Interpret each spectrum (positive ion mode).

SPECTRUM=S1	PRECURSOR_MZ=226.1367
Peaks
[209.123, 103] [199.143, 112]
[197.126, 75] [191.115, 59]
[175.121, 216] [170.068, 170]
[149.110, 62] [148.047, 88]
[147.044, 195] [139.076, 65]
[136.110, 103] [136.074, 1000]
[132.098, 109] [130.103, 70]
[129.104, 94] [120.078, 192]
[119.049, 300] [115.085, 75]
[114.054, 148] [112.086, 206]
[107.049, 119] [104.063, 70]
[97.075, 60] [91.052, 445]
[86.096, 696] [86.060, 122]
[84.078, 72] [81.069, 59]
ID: Low-mass fragments fit 86.096 C5H12N+. Formula: undetermined. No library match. Observed at 102 s.

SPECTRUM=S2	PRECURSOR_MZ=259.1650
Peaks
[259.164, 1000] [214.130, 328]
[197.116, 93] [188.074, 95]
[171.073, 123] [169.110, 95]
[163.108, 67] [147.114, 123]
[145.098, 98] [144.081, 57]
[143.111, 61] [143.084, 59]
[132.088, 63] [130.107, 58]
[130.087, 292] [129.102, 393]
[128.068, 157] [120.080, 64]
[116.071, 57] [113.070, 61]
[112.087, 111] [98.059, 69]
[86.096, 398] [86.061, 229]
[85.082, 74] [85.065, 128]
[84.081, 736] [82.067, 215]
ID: Ion C12H23N2O4+, likely [M+H]+ of C12H22N2O4; structure open. Class: Carboxylic acids and derivatives. Observed at 102 s.
Annotated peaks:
  m/z 84.081 C5H10N+
  m/z 85.065 C5H9O+
  m/z 86.096 C5H12N+
  m/z 98.059 C5H8NO+
  m/z 113.070 C5H9N2O+
  m/z 130.087 C6H12NO2+
  m/z 143.084 C11H11+
  m/z 144.081 C10H10N+
  m/z 163.108 C6H15N2O3+ (C6H8O lost)
  m/z 197.116 C11H17O3+ (CH6N2O lost)
  m/z 259.164 C12H23N2O4+ (precursor)
Chance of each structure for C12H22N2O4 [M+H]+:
  N6-Cyclopentyloxycarbon-yl-lysine (Cyc), NC(CCCCNC(=O)OC1CCCC1)C(=O)O (0.14)
  PlocLys, C=CCCCOC(=O)NCCCCC(N)C(=O)O (0.05)
  NCCCCC(NC(=O)C1CCOCC1)C(=O)O (in silico) (0.03)
  other (0.78)

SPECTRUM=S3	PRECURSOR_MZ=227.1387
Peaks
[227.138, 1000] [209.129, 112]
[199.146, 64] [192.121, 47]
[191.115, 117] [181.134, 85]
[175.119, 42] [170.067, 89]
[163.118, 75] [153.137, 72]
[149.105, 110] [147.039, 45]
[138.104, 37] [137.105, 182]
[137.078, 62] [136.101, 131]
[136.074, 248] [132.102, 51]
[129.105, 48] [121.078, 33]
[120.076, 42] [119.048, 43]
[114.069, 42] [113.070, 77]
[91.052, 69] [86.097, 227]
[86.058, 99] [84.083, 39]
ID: Ion formula C11H19N2O3+; adduct and structure open. This scan alone may not settle the call. Observed at 104 s.

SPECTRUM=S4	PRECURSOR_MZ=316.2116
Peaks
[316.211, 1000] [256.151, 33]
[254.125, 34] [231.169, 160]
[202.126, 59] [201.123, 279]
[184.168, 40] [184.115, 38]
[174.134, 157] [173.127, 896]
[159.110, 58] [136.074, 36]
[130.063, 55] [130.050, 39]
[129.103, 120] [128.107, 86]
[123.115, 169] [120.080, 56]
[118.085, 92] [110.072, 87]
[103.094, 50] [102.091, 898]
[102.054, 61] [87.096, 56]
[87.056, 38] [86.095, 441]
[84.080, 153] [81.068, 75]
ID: Best ion formula, uncertain: C16H30NO5+. Observed at 105 s.

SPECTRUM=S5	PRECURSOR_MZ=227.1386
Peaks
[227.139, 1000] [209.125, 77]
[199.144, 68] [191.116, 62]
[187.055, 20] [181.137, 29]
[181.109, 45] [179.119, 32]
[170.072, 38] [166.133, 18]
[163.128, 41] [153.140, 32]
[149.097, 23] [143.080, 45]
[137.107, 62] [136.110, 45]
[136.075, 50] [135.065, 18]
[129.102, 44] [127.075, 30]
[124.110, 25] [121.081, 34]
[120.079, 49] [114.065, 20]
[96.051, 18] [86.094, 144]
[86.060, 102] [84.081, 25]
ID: Ion C11H19N2O3+, likely [M+H]+ of C11H18N2O3; structure open. Observed at 106 s.

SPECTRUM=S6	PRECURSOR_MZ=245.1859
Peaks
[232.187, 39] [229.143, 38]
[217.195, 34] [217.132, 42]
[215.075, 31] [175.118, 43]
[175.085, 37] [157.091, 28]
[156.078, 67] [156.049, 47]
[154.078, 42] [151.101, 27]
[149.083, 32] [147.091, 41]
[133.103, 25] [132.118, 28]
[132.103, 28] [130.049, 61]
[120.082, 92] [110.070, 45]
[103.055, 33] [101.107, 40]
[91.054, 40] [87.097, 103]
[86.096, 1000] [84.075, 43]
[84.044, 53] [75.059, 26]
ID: Ion C12H25N2O3+, likely [M+H]+ of C12H24N2O3; structure open. Class: Carboxylic acids and derivatives. This scan alone may not settle the call. Observed at 106 s.
Annotated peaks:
  m/z 84.044 C4H6NO+
  m/z 86.096 C5H12N+
  m/z 91.054 C7H7+
  m/z 101.107 C5H13N2+
  m/z 130.049 C5H8NO3+
  m/z 147.091 C9H11N2+ (C3H14O3 lost)
Chance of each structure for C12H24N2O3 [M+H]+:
  Leucylleucine, CC(C)CC(N)C(=O)NC(CC(C)C)C(=O)O (0.07)
  H-Leu-Ile-OH, CCC(C)C(NC(=O)C(N)CC(C)C)C(=O)O (0.06)
  other (0.87)

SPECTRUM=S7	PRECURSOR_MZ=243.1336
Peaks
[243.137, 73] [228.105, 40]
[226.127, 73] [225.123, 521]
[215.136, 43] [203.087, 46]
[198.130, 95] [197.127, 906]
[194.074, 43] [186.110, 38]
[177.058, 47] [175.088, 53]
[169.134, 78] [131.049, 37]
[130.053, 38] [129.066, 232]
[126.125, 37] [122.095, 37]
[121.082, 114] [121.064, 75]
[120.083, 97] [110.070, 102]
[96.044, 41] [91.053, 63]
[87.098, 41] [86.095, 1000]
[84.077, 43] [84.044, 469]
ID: Ion C11H19N2O4+, likely [M+H]+ of C11H18N2O4; structure open. Class: Carboxylic acids and derivatives. Observed at 108 s.
Annotated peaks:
  m/z 84.044 C4H6NO+
  m/z 86.095 C5H12N+
  m/z 91.053 C7H7+
  m/z 96.044 C5H6NO+
  m/z 121.064 C8H9O+
  m/z 129.066 C5H9N2O2+
  m/z 197.127 C10H17N2O2+ (CH2O2 lost)
  m/z 225.123 C11H17N2O3+ (H2O lost)
Chance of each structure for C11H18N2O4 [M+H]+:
  3-(5-butan-2-yl-3,6-dioxopiperazin-2-yl)propanoic acid, CCC(C)C1NC(=O)C(CCC(=O)O)NC1=O (0.07)
  PyroglutamylIsoleucine, CCC(C)C(NC(=O)C1CCC(=O)N1)C(=O)O (0.06)
  Pyroglutamylleucine, CC(C)CC(NC(=O)C1CCC(=O)N1)C(=O)O (0.05)
  other (0.82)

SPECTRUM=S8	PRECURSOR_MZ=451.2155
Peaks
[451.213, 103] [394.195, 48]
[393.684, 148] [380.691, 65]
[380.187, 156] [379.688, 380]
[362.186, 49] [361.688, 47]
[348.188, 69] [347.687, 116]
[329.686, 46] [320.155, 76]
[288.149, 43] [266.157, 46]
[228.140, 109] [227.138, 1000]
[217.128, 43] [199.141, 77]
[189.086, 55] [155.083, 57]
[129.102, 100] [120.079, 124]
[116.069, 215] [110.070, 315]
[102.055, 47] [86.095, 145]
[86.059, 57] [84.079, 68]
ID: Low-mass fragments fit 116.069 C5H10NO2+, 86.095 C5H12N+, 86.059 C4H8NO+, 84.079 C5H10N+. Formula: undetermined. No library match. Observed at 108 s.

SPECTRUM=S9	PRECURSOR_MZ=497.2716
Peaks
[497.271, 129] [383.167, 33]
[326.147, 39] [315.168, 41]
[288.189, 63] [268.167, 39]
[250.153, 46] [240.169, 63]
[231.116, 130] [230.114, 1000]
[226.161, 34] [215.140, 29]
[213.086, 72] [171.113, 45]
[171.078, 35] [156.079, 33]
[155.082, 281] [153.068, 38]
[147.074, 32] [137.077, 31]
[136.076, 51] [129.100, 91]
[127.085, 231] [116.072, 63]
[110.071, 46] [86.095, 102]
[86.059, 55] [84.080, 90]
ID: Tentatively CCC(C)C(NC(=O)C1CCCN1C(=O)CN)C(=O)N1CCCC1C(=O)NC(CC(N)=O)C(=O)O or a related isomer (C22H36N6O7, [M+H]+). Class: Polypeptides. Observed at 108 s.
Annotated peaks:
  m/z 84.080 C5H10N+
  m/z 86.059 C4H8NO+
  m/z 86.095 C5H12N+
  m/z 110.071 C5H8N3+
  m/z 155.082 C7H11N2O2+
  m/z 171.113 C8H15N2O2+
  m/z 240.169 C12H22N3O2+
  m/z 250.153 C13H20N3O2+
  m/z 288.189 C13H26N3O4+
  m/z 315.168 C18H23N2O3+
  m/z 497.271 C22H37N6O7+ (precursor)
Chance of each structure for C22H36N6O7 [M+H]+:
  CCC(C)C(NC(=O)C1CCCN1C(=O)CN)C(=O)N1CCCC1C(=O)NC(CC(N)=O)C(=O)O (0.30)
  CC(C)CC(NC(=O)C1CCCN1C(=O)CN)C(=O)N1CCCC1C(=O)NC(CC(N)=O)C(=O)O (in silico) (0.10)
  other (0.60)

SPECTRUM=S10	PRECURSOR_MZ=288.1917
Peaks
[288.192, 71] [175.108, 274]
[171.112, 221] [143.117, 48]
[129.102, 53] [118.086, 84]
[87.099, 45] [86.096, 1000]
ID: Tentatively Ile-Gly-Val, CCC(C)C(N)C(=O)NCC(=O)NC(C(=O)O)C(C)C or a related isomer (C13H25N3O4, [M+H]+). Class: Polypeptides. Observed at 109 s.
Annotated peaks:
  m/z 86.096 C5H12N+
  m/z 118.086 C5H12NO2+
  m/z 143.117 C7H15N2O+
  m/z 171.112 C8H15N2O2+
  m/z 175.108 C7H15N2O3+
  m/z 288.192 C13H26N3O4+ (precursor)
Chance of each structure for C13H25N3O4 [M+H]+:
  Ile-Gly-Val, CCC(C)C(N)C(=O)NCC(=O)NC(C(=O)O)C(C)C (0.56)
  Leu-Gly-Val, CC(C)CC(N)C(=O)NCC(=O)NC(C(=O)O)C(C)C (0.06)
  other (0.38)

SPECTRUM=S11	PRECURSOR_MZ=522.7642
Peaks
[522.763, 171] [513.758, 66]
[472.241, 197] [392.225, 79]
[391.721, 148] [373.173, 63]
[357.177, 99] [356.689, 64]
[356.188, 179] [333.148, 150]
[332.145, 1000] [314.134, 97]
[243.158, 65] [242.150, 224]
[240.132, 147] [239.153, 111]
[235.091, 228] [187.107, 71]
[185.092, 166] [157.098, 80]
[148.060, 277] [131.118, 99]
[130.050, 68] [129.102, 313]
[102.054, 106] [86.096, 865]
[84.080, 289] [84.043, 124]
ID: Low-mass fragments fit 130.050 C5H8NO3+, 102.054 C4H8NO2+, 86.096 C5H12N+, 84.080 C5H10N+. Formula: undetermined. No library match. Observed at 109 s.

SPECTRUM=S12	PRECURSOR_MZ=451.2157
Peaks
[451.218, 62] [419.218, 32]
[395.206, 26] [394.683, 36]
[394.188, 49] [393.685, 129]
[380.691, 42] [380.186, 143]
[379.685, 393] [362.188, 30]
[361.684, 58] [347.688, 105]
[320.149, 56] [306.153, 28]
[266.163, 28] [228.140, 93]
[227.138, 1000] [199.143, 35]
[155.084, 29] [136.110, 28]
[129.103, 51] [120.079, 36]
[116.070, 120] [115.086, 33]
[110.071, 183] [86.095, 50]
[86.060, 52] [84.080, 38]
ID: Low-mass fragments fit 116.070 C5H10NO2+, 86.095 C5H12N+, 86.060 C4H8NO+. Formula: undetermined. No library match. Observed at 112 s.

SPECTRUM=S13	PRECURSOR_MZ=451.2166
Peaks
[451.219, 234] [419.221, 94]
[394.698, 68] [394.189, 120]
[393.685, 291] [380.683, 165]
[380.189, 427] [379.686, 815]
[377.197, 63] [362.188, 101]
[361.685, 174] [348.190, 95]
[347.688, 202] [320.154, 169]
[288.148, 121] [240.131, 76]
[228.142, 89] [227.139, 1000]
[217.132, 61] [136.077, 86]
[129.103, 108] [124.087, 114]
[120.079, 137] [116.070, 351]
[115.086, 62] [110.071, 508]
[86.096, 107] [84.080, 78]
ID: Low-mass fragments fit 116.070 C5H10NO2+, 115.086 C5H11N2O+, 86.096 C5H12N+, 84.080 C5H10N+. Formula: undetermined. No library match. Observed at 113 s.

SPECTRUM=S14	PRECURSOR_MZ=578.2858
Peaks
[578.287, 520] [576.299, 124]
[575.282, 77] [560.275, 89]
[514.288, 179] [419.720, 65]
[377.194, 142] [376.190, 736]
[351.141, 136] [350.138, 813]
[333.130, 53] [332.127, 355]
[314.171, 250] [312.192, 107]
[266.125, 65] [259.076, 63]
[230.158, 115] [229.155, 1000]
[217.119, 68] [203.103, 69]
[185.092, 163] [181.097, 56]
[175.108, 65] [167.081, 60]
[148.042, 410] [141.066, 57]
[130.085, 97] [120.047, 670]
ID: Ion C24H44N5O9S+, likely [M+H]+ of C24H43N5O9S; structure open. Observed at 113 s.
Annotated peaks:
  m/z 120.047 C4H10NOS+
  m/z 130.085 C6H12NO2+
  m/z 141.066 C6H9N2O2+
  m/z 148.042 C5H10NO2S+
  m/z 167.081 C8H11N2O2+
  m/z 175.108 C7H15N2O3+
  m/z 181.097 C9H13N2O2+
  m/z 185.092 C8H13N2O3+
  m/z 229.155 C11H21N2O3+
  m/z 350.138 C13H24N3O6S+
  m/z 560.275 C24H42N5O8S+ (H2O lost)
  m/z 578.287 C24H44N5O9S+ (precursor)
Chance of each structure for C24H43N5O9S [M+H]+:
  CC(C)CC(NC(=O)C1CCCN1C(=O)C(CCS(C)=O)NC(=O)C(NC(=O)C(N)C(C)O)C(C)O)C(=O)O (in silico) (0.07)
  CCC(C)C(NC(=O)C1CCCN1C(=O)C(CCS(C)=O)NC(=O)C(NC(=O)C(N)C(C)O)C(C)O)C(=O)O (in silico) (0.03)
  other (0.90)

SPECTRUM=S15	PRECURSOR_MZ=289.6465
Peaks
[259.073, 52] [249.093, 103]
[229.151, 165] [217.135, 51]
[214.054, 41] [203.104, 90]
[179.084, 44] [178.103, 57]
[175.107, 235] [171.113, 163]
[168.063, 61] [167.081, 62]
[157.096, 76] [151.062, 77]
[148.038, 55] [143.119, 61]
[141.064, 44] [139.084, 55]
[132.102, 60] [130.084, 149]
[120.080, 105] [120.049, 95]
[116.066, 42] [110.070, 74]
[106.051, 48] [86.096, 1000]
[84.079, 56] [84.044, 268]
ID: Low-mass fragments fit 86.096 C5H12N+, 84.079 C5H10N+, 84.044 C4H6NO+. Formula: undetermined. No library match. Observed at 114 s.

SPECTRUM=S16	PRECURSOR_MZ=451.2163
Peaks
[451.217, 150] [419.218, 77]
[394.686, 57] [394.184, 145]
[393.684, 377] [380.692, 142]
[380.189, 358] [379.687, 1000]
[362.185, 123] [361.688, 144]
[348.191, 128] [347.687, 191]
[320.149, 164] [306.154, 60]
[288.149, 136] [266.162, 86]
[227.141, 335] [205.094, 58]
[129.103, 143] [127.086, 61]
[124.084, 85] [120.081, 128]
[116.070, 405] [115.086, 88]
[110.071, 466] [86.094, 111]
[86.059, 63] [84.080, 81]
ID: Low-mass fragments fit 116.070 C5H10NO2+, 115.086 C5H11N2O+, 86.059 C4H8NO+, 84.080 C5H10N+. Formula: undetermined. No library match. Observed at 114 s.

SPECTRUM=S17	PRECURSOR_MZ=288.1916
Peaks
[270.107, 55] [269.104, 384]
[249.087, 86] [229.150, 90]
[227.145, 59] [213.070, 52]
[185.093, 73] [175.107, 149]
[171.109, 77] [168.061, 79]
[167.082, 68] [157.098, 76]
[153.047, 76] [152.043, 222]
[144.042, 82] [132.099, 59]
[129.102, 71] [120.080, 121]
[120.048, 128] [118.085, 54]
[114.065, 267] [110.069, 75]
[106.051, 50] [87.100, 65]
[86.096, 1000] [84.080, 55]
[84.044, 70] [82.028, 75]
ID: Best ion formula, uncertain: C13H26N3O4+. Class: Carboxylic acids and derivatives. Observed at 114 s.
Annotated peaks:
  m/z 82.028 C4H4NO+
  m/z 84.044 C4H6NO+
  m/z 84.080 C5H10N+
  m/z 86.096 C5H12N+
  m/z 114.065 C4H8N3O+
  m/z 118.085 C5H12NO2+
  m/z 144.042 C9H6NO+
  m/z 152.043 C6H6N3O2+
  m/z 175.107 C7H15N2O3+
Chance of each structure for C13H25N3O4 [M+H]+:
  Leu-Gly-Val, CC(C)CC(N)C(=O)NCC(=O)NC(C(=O)O)C(C)C (0.10)
  Ile-Gly-Val, CCC(C)C(N)C(=O)NCC(=O)NC(C(=O)O)C(C)C (0.09)
  other (0.81)

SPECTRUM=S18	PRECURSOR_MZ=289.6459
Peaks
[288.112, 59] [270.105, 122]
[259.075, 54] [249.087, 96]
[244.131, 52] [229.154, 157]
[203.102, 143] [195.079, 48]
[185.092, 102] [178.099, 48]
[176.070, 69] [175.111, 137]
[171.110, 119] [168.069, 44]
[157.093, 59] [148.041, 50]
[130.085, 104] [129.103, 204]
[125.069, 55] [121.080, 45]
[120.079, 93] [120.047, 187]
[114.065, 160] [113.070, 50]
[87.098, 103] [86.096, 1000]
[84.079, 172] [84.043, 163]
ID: Low-mass fragments fit 86.096 C5H12N+, 84.079 C5H10N+, 84.043 C4H6NO+. Formula: undetermined. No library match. Observed at 114 s.

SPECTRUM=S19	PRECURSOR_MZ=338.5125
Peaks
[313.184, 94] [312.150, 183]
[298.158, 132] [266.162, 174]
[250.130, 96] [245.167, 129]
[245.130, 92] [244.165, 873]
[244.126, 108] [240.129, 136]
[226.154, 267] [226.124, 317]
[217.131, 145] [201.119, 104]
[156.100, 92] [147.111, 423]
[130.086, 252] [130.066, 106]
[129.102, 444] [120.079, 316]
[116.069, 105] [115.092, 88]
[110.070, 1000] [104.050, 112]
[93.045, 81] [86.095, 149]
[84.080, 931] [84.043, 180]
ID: Low-mass fragments fit 130.086 C6H12NO2+, 130.066 C9H8N+, 116.069 C5H10NO2+, 104.050 C7H6N+, 86.095 C5H12N+, 84.080 C5H10N+. Formula: undetermined. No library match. Observed at 115 s.

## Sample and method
Organism listed for the study: Homo sapiens
Instrument: maXis
Material: culture supernatant
Strain: Streptococcus sp. SR1
Extract: SPE, 100% methanol elution
Method: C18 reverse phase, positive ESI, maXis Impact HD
Medium: reinforced clostridial medium
Setting: aerobic
Dataset: HMP cultures full set
Tags: bacteria, cultures, gut
Repository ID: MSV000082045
